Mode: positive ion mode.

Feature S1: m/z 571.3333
strong (>30%): 89.059 [C4H9O2+] 133.085 177.111 [C8H17O4+] 188.103 221.139 [C10H21O5+]
medium (5-30%): 131.071 [C6H11O3+] 144.077 166.091 175.096 [C8H15O4+] 199.124 210.120 219.123 [C10H19O5+] 232.129 239.147 243.153 254.142 276.161 309.194 568.304 569.309 569.352 571.340
What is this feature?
Tentative composition C26H51O13+. This ion alone may not settle the call. Confidence 0.68. Observed at 214 s.

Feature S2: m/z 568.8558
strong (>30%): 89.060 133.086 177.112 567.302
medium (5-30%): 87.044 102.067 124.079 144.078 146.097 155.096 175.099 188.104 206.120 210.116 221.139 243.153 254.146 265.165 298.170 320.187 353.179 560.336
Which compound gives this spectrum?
Low-mass fragments fit 146.097 C10H12N+, 89.060 C4H9O2+, 87.044 C4H7O2+. Observed at 215 s.

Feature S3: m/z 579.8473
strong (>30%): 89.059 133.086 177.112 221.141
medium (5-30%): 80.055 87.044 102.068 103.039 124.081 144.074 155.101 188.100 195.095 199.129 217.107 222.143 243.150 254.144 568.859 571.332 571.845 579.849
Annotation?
Low-mass fragments fit 103.039 C4H7O3+, 89.059 C4H9O2+, 87.044 C4H7O2+. Observed at 215 s.

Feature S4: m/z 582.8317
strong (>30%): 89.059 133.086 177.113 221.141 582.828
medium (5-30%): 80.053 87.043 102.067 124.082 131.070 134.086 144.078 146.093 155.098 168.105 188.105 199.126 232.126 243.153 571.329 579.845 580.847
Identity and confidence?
Low-mass fragments fit 89.059 C4H9O2+, 87.043 C4H7O2+. Observed at 215 s.

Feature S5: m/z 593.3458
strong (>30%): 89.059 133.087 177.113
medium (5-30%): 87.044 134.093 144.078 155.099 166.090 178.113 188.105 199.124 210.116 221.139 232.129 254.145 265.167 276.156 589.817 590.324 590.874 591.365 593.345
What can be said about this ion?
Low-mass fragments fit 89.059 C4H9O2+, 87.044 C4H7O2+. Observed at 215 s.

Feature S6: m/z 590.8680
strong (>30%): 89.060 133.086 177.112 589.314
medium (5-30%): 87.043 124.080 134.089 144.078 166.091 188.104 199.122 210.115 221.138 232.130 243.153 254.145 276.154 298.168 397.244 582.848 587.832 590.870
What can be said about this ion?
Low-mass fragments fit 89.060 C4H9O2+, 87.043 C4H7O2+. Observed at 216 s.

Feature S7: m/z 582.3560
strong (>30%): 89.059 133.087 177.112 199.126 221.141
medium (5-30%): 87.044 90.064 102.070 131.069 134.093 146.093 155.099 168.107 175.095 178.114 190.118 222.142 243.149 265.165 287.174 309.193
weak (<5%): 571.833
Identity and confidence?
Low-mass fragments fit 89.059 C4H9O2+, 87.044 C4H7O2+. Observed at 216 s.

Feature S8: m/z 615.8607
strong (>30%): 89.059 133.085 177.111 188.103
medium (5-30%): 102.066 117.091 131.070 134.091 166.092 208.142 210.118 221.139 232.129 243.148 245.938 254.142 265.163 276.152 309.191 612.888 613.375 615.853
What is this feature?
Low-mass fragments fit 131.070 C6H11O3+, 117.091 C6H13O2+, 89.059 C4H9O2+. Observed at 217 s.

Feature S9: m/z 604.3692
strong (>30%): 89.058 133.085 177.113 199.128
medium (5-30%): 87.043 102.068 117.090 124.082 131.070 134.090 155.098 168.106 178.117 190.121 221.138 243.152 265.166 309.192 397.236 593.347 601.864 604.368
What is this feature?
The ion is C30H54NO11+. This scan alone may not settle the call. Observed at 218 s.

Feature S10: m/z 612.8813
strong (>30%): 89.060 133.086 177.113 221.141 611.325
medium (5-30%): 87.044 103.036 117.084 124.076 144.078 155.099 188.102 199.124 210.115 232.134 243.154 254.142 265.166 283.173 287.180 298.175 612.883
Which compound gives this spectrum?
Low-mass fragments fit 124.076 C7H10NO+, 89.060 C4H9O2+, 87.044 C4H7O2+. Observed at 218 s.

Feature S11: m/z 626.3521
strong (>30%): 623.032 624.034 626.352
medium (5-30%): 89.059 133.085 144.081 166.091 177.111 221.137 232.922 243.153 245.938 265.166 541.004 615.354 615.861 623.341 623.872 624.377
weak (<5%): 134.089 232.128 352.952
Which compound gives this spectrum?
Tentative composition C30H53NNaO11+. This ion alone may not settle the call. Some main peaks are unassigned, so the spectrum may be mixed. Observed at 218 s.

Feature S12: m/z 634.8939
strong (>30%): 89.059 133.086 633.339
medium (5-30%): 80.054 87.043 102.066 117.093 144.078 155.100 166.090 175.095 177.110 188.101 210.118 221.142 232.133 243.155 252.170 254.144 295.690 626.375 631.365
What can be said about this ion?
Low-mass fragments fit 89.059 C4H9O2+, 87.043 C4H7O2+. Observed at 219 s.

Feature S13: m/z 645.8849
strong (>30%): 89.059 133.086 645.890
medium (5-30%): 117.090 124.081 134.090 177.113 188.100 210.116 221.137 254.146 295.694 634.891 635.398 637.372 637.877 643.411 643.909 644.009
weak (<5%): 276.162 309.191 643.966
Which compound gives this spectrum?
Low-mass fragments fit 89.059 C4H9O2+. Observed at 219 s.

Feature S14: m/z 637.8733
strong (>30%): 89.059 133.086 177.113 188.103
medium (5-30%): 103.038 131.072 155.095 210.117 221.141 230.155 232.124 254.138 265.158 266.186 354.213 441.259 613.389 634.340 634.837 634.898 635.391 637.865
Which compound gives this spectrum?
Low-mass fragments fit 103.038 C4H7O3+, 89.059 C4H9O2+. Observed at 220 s.

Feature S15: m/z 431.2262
strong (>30%): 431.226 [C19H36NaO9+ precursor]
medium (5-30%): 89.059 [C4H9O2+] 124.081 133.086 177.112 [C8H17O4+]
weak (<5%): 80.054 87.044 [C4H7O2+] 102.067 107.068 111.074 117.095 120.079 146.096 155.099 164.105 166.089 168.109 199.130 [C9H20NaO3+] 210.096 221.131 282.151 283.175 [C12H27O7+]
What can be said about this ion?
Ion C19H36NaO9+, likely [M+Na]+ of C19H36O9; structure open. This ion alone may not settle the call. Confidence 0.83. Observed at 221 s.

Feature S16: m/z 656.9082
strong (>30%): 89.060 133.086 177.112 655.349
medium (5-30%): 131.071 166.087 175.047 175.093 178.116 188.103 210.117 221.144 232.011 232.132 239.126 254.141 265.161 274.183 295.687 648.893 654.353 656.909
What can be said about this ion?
Low-mass fragments fit 131.071 C6H11O3+, 89.060 C4H9O2+. Observed at 221 s.

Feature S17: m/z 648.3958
strong (>30%): 89.059 [C4H9O2+] 124.078 133.086 177.111 [C8H17O4+] 221.141 [C13H19NO2+•] 265.164 [C12H25O6+] 287.178 [C22H23+] 645.888
medium (5-30%): 80.053 87.043 [C4H7O2+] 103.041 [C7H5N+•] 111.075 134.089 155.100 199.126 201.116 [C13H15NO+•] 243.147 244.920 263.157 309.201 485.310 [C26H45O8+] 639.327
What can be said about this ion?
Tentative composition C32H58NO12+. Confidence 0.58. Observed at 222 s.

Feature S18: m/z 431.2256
strong (>30%): 89.059 [C4H9O2+] 431.226 [C19H36NaO9+ precursor]
medium (5-30%): 80.054 102.067 124.080 133.085 164.105 177.111 [C8H17O4+]
weak (<5%): 99.984 111.072 133.003 140.069 142.095 146.093 155.096 166.094 175.102 199.123 235.132 [C14H19O3+] 263.173 384.300 429.246
Identity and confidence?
Ion C19H36NaO9+, likely [M+Na]+ of C19H36O9; structure open. This ion alone may not settle the call. Confidence 0.82. Observed at 222 s.

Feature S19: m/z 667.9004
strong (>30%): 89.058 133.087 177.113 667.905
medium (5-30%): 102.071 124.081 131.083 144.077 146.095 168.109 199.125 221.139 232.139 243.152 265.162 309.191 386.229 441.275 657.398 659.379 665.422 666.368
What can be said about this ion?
Low-mass fragments fit 146.095 C10H12N+. Observed at 222 s.

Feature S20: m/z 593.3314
strong (>30%): 343.166 [C19H23N2O4+] 344.172 [C19H24N2O4+•] 591.317 593.335 [C33H45N4O6+ precursor]
medium (5-30%): 211.123 [C14H15N2+] 285.162 [C22H21+] 345.177 468.247 [C26H34N3O5+] 469.256 [C28H37O6+]
weak (<5%): 164.072 166.085 180.101 212.130 224.133 227.154 239.157 270.136 271.137 299.180 344.115 346.179 470.257
Annotation?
Ion C33H45N4O6+, likely [M+H]+ of C33H44N4O6; structure open. Class: Tetrapyrroles and derivatives. Confidence 0.85. Observed at 222 s.
Structure candidates for C33H44N4O6 [M+H]+, most likely first: CCC1=C(C)C(=O)NC1CC1=NC(=Cc2[nH]c(CC3NC(=O)C(CC)C3C)c(C)c2CCC(=O)O)C(CCC(=O)O)=C1C (in silico) (0.12) | CCC=C(C)C(Cc1[nH]c(C=C2N=C(CC3NC(=O)C(C)=C3CC)C(C)=C2CCC(=O)O)c(CCC(=O)O)c1C)NC=O (0.04) | something else (0.84)

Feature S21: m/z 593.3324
strong (>30%): 343.165 [C19H23N2O4+] 344.172 [C19H24N2O4+•] 591.319 593.334 [C33H45N4O6+ precursor]
medium (5-30%): 164.069 211.124 [C14H15N2+] 285.158 [C17H21N2O2+] 345.179 [C19H25N2O4+] 468.246 [C26H34N3O5+] 469.253 [C26H35N3O5+•] 470.266
weak (<5%): 126.090 166.086 180.102 212.129 225.139 271.147 283.146 346.178 466.228 467.239 471.273
What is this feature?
Ion C33H45N4O6+, likely [M+H]+ of C33H44N4O6; structure open. Confidence 0.86. Observed at 223 s.
Structure candidates for C33H44N4O6 [M+H]+, most likely first: CCC1=C(C)C(=O)NC1CC1=NC(=Cc2[nH]c(CC3NC(=O)C(CC)C3C)c(C)c2CCC(=O)O)C(CCC(=O)O)=C1C (in silico) (0.12) | CCC=C(C)C(Cc1[nH]c(C=C2N=C(CC3NC(=O)C(C)=C3CC)C(C)=C2CCC(=O)O)c(CCC(=O)O)c1C)NC=O (0.04) | something else (0.84)

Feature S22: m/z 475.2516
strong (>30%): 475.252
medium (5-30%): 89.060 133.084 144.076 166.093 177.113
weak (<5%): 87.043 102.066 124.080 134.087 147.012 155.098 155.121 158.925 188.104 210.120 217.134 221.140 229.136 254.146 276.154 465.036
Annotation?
Tentative composition C21H40NaO10+. This ion alone may not settle the call. Observed at 223 s.

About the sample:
Organism or sample type: Homo sapiens
Mass spectrometer: maXis impact HD
Preparation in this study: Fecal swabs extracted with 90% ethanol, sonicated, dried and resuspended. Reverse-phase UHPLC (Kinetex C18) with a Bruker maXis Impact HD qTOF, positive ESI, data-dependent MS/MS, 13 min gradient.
Material: stool (fecal swab)
Method: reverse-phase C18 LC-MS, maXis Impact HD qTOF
Extract: 90% ethanol-water
Data set: American Gut Phase 1 - Metabolomics
